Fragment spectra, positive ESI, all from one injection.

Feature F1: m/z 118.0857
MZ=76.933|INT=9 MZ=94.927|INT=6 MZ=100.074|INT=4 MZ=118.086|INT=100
Best ion formula, uncertain: C5H12NO2+. tR 13.7 min.

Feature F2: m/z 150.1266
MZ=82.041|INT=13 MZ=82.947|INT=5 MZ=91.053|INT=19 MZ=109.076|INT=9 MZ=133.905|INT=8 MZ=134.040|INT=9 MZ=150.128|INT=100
Best ion formula, uncertain: C10H16N+. This scan alone may not settle the call. tR 13.4 min.

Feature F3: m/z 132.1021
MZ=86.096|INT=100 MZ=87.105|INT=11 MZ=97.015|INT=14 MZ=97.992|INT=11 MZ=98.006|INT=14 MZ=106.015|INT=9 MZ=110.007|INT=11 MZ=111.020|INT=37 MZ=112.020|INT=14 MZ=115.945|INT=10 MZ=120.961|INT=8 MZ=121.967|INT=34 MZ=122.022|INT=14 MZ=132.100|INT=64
Losses from the precursor: CH2O2 to 86.096. By mass alone: 86.096 C5H12N+. Possible markers: 86.096 (leucine or isoleucine immonium). tR 14.0 min.

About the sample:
Source: Mus musculus
MS platform: maXis
This injection: material: feces
Data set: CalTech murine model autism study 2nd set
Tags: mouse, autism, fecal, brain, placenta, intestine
